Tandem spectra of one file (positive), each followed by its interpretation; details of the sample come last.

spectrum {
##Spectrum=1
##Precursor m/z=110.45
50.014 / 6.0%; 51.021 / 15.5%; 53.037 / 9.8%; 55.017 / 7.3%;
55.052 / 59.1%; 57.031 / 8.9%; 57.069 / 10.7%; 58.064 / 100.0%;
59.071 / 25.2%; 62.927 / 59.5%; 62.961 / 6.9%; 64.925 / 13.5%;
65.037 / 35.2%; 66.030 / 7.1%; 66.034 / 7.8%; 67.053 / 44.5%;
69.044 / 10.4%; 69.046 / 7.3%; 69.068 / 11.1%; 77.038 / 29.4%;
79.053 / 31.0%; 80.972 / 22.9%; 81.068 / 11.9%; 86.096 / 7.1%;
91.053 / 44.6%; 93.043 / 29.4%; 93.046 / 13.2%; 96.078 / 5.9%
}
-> No annotation. Observed at 21.4 min.

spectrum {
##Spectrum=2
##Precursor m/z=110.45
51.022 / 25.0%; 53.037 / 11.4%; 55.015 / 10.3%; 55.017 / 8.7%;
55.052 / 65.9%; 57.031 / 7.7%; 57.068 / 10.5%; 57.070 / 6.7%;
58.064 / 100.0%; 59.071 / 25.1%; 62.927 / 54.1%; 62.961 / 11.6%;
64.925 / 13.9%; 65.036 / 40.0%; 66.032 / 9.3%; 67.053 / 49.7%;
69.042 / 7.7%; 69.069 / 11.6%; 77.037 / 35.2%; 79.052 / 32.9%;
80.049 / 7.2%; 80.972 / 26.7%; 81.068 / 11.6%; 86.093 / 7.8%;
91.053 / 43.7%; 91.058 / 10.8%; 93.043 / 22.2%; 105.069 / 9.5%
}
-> No confident match or formula. Observed at 21.4 min.

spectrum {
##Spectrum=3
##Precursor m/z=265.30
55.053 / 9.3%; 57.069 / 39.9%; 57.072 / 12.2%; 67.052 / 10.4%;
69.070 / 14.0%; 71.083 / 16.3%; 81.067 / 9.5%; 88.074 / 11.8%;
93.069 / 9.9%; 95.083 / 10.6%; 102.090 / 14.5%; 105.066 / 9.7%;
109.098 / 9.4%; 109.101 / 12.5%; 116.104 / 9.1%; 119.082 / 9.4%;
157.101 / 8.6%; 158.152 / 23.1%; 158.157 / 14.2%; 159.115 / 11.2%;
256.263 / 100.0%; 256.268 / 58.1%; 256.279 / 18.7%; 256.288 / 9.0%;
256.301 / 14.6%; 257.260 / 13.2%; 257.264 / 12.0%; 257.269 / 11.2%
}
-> Unknown. Observed at 21.4 min.

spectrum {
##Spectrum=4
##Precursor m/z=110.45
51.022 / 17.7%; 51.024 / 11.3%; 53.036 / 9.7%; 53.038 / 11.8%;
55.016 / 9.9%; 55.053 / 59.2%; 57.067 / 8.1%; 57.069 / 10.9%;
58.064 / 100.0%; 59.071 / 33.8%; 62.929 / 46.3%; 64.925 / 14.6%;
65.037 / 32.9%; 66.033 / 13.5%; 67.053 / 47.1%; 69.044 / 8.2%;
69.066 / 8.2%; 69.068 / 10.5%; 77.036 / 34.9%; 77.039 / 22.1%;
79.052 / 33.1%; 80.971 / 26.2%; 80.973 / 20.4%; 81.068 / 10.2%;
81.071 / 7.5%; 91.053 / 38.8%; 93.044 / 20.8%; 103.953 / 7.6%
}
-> Not annotated. Observed at 21.4 min.

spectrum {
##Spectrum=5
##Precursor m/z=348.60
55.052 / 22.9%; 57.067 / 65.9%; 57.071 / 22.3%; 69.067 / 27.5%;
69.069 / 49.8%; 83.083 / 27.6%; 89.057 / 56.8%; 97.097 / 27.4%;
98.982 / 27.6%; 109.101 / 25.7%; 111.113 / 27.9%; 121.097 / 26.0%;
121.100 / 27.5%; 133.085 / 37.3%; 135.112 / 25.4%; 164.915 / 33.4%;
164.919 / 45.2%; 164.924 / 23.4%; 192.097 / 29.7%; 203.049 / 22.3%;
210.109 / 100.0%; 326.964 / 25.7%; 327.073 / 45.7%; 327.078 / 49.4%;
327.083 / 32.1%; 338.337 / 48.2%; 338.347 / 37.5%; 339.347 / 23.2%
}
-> Fragments with one fitting formula: 121.097 C4H13N2O2+, 109.101 C8H13+. Observed at 21.4 min.

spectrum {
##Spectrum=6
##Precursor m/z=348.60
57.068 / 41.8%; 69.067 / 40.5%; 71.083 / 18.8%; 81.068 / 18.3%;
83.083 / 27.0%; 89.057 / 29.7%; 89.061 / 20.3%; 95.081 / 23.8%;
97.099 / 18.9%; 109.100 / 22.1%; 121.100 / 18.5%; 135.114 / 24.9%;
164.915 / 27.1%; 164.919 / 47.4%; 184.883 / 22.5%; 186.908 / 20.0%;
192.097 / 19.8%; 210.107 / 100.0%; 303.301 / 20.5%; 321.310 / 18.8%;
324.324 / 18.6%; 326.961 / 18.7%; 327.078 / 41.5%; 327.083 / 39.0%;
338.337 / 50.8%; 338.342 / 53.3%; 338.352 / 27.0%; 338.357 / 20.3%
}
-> Not annotated. Observed at 21.3 min.

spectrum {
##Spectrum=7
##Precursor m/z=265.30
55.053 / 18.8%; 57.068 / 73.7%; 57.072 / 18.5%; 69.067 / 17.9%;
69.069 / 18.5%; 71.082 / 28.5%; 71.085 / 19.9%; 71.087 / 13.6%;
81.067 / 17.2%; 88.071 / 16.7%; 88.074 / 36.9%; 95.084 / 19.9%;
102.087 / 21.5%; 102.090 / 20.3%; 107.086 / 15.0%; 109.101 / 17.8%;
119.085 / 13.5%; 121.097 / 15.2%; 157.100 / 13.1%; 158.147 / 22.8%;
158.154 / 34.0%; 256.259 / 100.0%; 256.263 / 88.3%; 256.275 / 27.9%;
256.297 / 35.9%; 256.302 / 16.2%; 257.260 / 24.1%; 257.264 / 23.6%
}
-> No confident match or formula. Observed at 21.4 min.

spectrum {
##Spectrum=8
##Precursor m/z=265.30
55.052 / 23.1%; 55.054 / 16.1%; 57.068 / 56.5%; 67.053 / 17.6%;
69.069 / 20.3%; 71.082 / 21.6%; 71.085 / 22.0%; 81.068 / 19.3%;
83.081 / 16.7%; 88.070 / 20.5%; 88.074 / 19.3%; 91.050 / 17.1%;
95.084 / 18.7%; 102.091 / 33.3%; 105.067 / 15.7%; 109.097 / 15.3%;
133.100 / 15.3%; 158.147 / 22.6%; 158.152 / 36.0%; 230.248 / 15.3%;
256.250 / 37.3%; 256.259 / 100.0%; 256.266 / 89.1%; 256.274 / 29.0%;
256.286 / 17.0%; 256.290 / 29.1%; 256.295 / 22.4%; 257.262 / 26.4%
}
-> Fragments with one fitting formula: 55.054 C4H7+. Observed at 21.4 min.

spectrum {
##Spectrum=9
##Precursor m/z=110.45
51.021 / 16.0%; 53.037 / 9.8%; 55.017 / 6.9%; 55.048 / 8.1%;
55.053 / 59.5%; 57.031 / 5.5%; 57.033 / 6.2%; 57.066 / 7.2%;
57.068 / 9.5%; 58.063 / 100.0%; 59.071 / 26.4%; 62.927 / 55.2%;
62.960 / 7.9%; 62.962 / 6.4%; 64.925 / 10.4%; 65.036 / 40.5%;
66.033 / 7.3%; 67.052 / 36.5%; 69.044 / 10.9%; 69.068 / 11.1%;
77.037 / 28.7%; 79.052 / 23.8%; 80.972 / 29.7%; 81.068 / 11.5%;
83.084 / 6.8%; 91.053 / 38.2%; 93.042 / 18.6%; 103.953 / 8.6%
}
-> Unknown. Observed at 21.3 min.

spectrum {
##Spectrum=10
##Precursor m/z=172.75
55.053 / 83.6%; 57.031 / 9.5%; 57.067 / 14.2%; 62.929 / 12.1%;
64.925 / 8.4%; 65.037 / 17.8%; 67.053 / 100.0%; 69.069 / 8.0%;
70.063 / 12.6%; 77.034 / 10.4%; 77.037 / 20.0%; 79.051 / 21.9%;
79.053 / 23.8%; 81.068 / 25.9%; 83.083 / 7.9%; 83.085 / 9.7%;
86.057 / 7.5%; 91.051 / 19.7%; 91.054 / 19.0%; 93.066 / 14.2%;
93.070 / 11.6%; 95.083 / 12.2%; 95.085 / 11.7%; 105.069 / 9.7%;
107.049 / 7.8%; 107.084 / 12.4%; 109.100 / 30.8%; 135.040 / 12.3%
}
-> Unassigned. Observed at 21.4 min.

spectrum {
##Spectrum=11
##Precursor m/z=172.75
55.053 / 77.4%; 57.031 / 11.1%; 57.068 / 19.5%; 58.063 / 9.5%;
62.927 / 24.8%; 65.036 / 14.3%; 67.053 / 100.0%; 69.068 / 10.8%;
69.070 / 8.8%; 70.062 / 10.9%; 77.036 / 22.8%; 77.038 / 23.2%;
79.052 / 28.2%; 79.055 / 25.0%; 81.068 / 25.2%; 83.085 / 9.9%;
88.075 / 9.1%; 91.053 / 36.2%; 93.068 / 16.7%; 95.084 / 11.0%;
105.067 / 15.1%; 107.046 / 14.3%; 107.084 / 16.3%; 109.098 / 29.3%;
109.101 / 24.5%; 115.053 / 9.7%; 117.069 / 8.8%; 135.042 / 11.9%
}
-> No annotation. Observed at 21.3 min.

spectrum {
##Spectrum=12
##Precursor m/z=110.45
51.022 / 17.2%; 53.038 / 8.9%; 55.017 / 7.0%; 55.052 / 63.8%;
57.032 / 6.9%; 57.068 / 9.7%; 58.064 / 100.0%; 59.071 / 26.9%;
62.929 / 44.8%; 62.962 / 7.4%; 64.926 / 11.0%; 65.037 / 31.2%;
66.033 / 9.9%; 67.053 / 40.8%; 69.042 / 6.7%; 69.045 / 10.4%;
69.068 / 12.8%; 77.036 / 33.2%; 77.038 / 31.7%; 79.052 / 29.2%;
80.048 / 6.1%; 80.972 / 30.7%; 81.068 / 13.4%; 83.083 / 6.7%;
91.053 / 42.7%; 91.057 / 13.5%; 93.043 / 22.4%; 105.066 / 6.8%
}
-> No annotation. Observed at 21.4 min.

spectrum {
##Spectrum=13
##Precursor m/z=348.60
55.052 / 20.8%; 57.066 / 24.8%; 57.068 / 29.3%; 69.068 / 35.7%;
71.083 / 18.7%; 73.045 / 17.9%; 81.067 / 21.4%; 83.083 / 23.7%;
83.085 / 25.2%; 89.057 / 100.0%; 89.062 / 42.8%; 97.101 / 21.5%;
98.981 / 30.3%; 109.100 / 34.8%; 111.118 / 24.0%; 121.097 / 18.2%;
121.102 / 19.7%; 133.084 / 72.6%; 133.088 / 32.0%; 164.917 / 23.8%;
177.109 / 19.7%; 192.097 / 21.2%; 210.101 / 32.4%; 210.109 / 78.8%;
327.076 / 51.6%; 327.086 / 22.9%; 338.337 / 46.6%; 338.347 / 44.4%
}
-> Fragments with one fitting formula: 121.097 C4H13N2O2+, 97.101 C7H13+, 83.085 C6H11+. Observed at 21.4 min.

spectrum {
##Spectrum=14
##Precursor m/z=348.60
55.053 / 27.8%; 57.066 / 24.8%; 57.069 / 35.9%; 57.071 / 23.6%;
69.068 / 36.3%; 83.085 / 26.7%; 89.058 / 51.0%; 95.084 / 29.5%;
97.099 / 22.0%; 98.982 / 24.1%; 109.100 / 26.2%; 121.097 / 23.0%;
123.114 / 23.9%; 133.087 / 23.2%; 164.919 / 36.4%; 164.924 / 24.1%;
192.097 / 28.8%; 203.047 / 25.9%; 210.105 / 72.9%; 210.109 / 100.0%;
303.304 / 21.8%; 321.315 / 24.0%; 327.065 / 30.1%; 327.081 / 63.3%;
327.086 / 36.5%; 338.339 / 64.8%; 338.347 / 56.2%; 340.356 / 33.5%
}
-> Fragments with one fitting formula: 121.097 C4H13N2O2+, 83.085 C6H11+. Observed at 21.3 min.

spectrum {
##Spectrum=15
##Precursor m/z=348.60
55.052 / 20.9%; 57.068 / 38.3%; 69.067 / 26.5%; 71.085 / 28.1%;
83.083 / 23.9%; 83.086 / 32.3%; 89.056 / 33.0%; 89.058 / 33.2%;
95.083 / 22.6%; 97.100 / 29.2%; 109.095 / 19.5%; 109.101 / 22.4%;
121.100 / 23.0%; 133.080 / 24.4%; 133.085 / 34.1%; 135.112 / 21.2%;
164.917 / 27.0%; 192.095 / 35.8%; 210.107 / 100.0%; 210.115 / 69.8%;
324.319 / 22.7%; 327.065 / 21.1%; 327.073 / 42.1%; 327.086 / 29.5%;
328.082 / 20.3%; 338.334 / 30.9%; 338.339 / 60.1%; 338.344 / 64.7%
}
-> Fragments with one fitting formula: 109.101 C8H13+. Observed at 21.4 min.

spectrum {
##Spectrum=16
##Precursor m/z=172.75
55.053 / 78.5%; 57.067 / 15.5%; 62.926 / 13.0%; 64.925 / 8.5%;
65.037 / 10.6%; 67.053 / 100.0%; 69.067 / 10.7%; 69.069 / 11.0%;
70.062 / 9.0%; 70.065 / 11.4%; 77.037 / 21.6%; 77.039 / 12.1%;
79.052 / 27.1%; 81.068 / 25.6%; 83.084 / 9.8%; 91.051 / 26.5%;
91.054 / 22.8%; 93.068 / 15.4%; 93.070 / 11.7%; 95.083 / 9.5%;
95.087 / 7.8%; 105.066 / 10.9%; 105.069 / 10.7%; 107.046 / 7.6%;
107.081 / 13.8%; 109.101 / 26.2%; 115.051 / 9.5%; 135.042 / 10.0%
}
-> Not annotated. Observed at 21.4 min.

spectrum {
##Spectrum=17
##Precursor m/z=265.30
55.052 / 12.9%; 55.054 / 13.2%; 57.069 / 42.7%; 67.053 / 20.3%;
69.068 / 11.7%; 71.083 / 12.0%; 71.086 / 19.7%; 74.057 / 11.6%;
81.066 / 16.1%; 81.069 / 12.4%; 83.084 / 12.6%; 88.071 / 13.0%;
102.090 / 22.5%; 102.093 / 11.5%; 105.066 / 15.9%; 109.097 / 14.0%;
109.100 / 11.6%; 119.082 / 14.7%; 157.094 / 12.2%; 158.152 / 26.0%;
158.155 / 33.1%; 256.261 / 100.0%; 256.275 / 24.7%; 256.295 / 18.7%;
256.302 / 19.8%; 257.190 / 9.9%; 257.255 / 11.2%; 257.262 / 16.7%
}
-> Fragments with one fitting formula: 55.054 C4H7+. Observed at 21.3 min.

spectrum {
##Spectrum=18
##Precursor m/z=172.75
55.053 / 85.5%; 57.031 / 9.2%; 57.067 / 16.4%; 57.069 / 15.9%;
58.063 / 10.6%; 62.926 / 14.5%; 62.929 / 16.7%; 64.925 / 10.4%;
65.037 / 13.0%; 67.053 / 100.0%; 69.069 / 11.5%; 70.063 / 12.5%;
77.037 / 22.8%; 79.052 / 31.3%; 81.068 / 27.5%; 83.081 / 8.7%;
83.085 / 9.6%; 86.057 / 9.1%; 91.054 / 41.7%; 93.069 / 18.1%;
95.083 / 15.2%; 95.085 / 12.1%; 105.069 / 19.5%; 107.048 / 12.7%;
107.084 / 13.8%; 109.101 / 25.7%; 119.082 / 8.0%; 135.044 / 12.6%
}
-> No annotation. Observed at 21.4 min.

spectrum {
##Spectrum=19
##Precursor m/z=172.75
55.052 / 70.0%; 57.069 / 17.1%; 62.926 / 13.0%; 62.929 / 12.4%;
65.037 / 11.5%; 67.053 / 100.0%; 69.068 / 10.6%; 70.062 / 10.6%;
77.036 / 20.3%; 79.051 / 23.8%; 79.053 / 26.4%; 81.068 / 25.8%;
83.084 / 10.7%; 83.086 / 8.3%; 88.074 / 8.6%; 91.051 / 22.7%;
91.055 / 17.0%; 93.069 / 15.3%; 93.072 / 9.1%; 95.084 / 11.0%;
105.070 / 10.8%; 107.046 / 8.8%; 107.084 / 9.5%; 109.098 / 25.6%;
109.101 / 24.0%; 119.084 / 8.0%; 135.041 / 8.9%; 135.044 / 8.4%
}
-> No annotation. Observed at 21.3 min.

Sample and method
Organism listed for the study: Water
Sample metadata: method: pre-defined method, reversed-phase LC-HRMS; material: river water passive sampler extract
